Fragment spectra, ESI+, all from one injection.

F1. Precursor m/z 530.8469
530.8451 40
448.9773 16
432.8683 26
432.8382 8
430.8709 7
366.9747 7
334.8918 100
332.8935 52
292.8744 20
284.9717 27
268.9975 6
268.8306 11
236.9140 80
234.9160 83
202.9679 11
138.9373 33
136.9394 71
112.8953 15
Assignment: Reads as inorganic or metal-containing ion. Confidence 0.80. Retention time: 25 s.

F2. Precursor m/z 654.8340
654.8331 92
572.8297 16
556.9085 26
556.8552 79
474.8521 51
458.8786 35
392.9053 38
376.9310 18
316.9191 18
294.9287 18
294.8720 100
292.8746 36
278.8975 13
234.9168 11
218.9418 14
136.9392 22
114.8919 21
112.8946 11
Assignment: Reads as inorganic or metal-containing ion. Confidence 0.80. Retention time: 26 s.

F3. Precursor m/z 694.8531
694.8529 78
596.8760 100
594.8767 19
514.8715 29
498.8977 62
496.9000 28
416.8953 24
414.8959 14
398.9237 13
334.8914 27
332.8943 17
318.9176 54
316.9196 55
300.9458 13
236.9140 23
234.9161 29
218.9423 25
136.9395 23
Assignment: Reads as inorganic or metal-containing ion. Confidence 0.80. Retention time: 26 s.

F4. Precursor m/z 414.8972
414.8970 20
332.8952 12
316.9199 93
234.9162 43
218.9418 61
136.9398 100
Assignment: Reads as inorganic or metal-containing ion. Confidence 0.80. Retention time: 28 s.

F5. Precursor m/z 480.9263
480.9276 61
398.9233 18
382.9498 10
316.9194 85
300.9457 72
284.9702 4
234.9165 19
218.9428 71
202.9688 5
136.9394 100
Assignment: Reads as inorganic or metal-containing ion. Confidence 0.80. Retention time: 28 s.

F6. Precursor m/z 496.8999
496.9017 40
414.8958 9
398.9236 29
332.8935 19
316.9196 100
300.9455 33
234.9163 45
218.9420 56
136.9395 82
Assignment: Reads as inorganic or metal-containing ion. Confidence 0.80. Retention time: 29 s.

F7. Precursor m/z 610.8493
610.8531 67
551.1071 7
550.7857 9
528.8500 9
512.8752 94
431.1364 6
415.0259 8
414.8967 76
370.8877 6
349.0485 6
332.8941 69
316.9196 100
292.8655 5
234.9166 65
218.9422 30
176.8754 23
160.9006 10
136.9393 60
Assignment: Reads as inorganic or metal-containing ion. Confidence 0.80. Retention time: 29 s.

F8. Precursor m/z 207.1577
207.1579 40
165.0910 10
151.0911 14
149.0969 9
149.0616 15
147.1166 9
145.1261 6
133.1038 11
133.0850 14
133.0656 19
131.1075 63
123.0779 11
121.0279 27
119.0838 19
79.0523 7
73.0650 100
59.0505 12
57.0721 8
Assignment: Ion formula probably C10H23O4+. This spectrum alone may not be enough to confirm it. Retention time: 30 s.

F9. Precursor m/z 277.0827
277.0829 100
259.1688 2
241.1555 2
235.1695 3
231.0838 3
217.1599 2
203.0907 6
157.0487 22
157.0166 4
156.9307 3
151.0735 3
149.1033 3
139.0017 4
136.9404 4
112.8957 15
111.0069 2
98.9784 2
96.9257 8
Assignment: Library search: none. No formula scored well. By mass alone: 111.0069 C5H3O3+. Retention time: 30 s.

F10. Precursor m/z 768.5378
768.5380 14 precursor
751.5110 9 C42H67N6O6+ (NH3 lost)
393.2859 58
376.2591 100 C21H34N3O3+
Assignment: Tentatively CC(C)(C)C(=O)Nc1cc(NC(=O)C(C)(C)C)cc(NC(=O)C(C)(C)C)c1 (C21H33N3O3, [2M+NH4]+). Another ion of the same compound would help confirm this. Confidence 0.65. Retention time: 37 s.

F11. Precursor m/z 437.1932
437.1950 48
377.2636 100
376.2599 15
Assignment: Ion formula probably C24H30NaO6+. Much of the strong signal is not assigned to this ion. Retention time: 39 s.

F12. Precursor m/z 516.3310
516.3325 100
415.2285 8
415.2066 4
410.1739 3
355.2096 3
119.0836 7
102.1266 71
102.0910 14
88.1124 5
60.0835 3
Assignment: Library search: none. Ranked ion formulas (unconfirmed): C28H47NNaO6+ 0.11. By mass alone: 102.1266 C6H16N+, 88.1124 C5H14N+. Retention time: 45 s.

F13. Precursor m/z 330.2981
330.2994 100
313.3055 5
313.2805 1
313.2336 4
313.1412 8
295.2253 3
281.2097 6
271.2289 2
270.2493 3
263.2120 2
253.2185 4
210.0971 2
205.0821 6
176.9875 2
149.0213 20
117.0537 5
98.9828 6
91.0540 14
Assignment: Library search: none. No formula scored well. By mass alone: 117.0537 C5H9O3+, 91.0540 C7H7+. Retention time: 47 s.

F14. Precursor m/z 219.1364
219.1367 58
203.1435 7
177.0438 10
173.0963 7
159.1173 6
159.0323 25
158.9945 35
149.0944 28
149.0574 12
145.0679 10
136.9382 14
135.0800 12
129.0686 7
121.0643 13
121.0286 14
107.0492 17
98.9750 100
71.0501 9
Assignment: Ion formula probably C14H19O2+. Retention time: 48 s.

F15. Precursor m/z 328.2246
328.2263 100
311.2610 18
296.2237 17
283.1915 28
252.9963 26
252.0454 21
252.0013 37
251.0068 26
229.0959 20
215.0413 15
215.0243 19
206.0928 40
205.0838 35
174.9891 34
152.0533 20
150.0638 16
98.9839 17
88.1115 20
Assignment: Ion formula probably C16H30N3O4+. This spectrum alone may not be enough to confirm it. Retention time: 49 s.

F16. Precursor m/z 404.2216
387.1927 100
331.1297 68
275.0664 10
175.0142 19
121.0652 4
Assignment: Reads as metal adduct ion. Confidence 0.57. Retention time: 49 s.

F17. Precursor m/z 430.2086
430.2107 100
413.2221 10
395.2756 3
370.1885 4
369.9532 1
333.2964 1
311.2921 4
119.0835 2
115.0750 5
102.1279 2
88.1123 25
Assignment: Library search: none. No formula scored well. By mass alone: 102.1279 C6H16N+, 88.1123 C5H14N+. Retention time: 49 s.

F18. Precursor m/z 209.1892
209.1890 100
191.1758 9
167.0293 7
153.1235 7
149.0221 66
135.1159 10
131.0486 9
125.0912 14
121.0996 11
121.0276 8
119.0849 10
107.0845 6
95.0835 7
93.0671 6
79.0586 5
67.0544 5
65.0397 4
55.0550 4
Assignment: Ion formula probably C14H25O+. This spectrum alone may not be enough to confirm it. Retention time: 51 s.

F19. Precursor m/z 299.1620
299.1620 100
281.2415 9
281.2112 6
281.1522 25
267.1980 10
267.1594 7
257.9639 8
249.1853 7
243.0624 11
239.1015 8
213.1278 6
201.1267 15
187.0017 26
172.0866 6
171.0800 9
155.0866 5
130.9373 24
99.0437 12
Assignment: Ion formula probably C17H24NaO3+. Another ion of the same compound would help confirm this. Retention time: 51 s.

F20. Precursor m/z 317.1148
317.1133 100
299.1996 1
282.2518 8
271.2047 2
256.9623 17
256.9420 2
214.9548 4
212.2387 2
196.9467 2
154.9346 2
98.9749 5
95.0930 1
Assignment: Ion formula probably C19H18NaO3+. Another ion of the same compound would help confirm this. Retention time: 51 s.

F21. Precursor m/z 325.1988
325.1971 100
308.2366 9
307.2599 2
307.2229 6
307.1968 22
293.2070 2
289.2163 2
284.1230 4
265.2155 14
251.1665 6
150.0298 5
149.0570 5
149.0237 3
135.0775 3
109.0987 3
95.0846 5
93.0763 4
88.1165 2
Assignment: Ion formula probably C18H29O5+. This spectrum alone may not be enough to confirm it. Retention time: 52 s.

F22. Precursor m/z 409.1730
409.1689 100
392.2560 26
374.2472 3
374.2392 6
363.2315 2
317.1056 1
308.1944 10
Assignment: Ion formula probably C21H26N2NaO5+. Another ion of the same compound would help confirm this. Retention time: 52 s.

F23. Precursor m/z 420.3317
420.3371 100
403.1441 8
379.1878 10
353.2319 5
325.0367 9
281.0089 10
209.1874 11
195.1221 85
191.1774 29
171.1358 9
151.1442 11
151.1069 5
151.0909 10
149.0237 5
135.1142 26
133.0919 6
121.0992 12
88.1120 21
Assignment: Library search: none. No formula scored well. By mass alone: 151.1069 C5H15N2O3+, 88.1120 C5H14N+. Retention time: 52 s.

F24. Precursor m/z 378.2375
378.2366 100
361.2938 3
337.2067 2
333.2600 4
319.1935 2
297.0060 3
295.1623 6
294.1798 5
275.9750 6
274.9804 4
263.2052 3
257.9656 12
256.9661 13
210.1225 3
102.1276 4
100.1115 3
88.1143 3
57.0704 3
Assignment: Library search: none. No formula scored well. By mass alone: 102.1276 C6H16N+, 100.1115 C6H14N+, 57.0704 C4H9+. Retention time: 55 s.

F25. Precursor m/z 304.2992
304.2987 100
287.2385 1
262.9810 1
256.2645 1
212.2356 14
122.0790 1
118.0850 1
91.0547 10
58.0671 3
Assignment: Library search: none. Ranked ion formulas (unconfirmed): C21H38N+ 0.70. Assuming C21H38N+: fragment formulas: 212.2356 C14H30N+, 91.0547 C7H7+. Retention time: 56 s.

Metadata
Organism or sample type: Homo sapiens
Treatment: oleic acid
Genotype: non-target control
Dose: 200 uM
Medium: delipidated serum DMEM
Material: cells
Method: QTOF positive mode
Time: 24 h
Strain: Huh7 Lok cell line
Project: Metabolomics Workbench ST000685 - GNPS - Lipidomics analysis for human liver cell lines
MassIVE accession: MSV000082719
